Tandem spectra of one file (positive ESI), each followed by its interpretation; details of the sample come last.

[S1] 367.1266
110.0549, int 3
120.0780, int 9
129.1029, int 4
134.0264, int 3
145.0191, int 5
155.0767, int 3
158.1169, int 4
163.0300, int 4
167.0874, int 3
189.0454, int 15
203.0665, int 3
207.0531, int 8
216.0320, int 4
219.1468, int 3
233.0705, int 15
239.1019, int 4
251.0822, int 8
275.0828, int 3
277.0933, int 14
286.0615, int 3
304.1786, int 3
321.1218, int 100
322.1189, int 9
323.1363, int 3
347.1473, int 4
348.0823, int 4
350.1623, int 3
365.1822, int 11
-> Best ion formula, uncertain: C20H19N2O5+. This scan alone may not settle the call. (p = 0.73). tR 133 s.
Annotated peaks: 233.0705 C15H9N2O+ | 251.0822 C15H11N2O2+ | 277.0933 C14H15NO5+• | 321.1218 C19H17N2O3+ (CH2O2 lost)

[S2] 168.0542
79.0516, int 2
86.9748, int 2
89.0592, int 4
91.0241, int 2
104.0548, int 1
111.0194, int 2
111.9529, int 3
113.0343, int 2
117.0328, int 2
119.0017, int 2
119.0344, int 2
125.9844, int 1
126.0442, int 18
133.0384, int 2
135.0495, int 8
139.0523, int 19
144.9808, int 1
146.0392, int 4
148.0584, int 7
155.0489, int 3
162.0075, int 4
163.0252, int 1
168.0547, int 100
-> Losses from the precursor: C2H2O to 126.0442. Low-mass fragments fit 89.0592 C4H9O2+. Often a marker: 89.0592 (polyethylene glycol unit); isomers are possible. No formula scored well. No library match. tR 133 s.

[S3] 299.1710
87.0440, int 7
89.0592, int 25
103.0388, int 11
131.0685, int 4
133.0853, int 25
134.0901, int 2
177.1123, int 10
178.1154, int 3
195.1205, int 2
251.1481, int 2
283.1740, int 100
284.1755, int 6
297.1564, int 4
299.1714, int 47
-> Best ion formula, uncertain: C13H23N4O4+. Another ion of the same compound would help confirm this. tR 134 s.

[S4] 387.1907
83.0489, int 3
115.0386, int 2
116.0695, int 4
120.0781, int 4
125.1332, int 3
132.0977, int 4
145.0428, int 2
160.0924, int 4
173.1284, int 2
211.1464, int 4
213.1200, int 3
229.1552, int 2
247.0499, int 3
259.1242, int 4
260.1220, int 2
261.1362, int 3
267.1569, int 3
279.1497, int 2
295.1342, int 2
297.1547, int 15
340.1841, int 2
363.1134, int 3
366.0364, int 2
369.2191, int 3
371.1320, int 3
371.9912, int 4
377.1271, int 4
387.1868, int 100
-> Low-mass fragments fit 116.0695 C5H10NO2+, 115.0386 C5H7O3+. No formula scored well. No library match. tR 135 s.

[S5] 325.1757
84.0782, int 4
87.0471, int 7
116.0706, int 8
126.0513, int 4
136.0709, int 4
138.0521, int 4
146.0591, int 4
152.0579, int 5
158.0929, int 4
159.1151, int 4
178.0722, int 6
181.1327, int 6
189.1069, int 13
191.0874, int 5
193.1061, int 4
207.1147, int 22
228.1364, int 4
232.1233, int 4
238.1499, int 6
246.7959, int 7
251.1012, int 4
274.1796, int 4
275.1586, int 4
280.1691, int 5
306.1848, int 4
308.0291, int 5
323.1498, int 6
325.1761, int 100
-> Best ion formula, uncertain: C16H25N2O5+. This scan alone may not settle the call. tR 136 s.

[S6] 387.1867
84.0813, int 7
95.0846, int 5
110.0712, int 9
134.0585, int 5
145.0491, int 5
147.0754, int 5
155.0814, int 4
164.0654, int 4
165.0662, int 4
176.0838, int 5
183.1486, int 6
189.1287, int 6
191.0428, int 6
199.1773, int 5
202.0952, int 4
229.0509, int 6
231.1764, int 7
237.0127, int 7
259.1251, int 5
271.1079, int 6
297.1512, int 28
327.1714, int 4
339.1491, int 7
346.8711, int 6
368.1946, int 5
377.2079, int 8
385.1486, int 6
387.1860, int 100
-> Best ion formula, uncertain: C16H27N4O7+. This scan alone may not settle the call. (p = 0.73). tR 137 s.
Annotated peaks: 84.0813 C5H10N+ | 95.0846 C7H11+ | 110.0712 C5H8N3+ | 134.0585 C6H6N4+• | 145.0491 C6H9O4+ | 147.0754 C5H11N2O3+ | 155.0814 C7H11N2O2+ | 164.0654 C4H10N3O4+ | 165.0662 C8H9N2O2+ | 176.0838 C11H12O2+• | 183.1486 C10H19N2O+ | 259.1251 C6H19N4O7+ | 271.1079 C15H15N2O3+ | 387.1860 precursor

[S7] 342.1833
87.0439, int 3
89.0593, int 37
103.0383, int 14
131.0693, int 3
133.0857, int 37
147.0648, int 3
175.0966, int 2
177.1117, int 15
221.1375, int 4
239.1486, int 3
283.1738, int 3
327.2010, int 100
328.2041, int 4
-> Reads as magnesium adduct ion (MgC18H28N3S+). (p = 0.64). tR 143 s.

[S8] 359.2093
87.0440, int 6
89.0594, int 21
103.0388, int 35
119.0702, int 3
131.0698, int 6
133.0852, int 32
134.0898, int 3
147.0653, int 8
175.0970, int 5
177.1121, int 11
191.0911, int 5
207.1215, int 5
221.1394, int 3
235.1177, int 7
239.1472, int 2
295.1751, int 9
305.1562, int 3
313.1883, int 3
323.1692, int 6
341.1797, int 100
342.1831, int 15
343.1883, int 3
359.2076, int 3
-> Reads as magnesium adduct ion (MgC17H35O4S+). (p = 0.81). tR 143 s.

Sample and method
Sample origin: Homo sapiens
Acquired on: maXis
Study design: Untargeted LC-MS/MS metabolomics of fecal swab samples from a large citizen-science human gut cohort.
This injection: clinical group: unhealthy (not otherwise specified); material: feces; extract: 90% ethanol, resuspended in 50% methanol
Study: AmericanGut3K dataset
MassIVE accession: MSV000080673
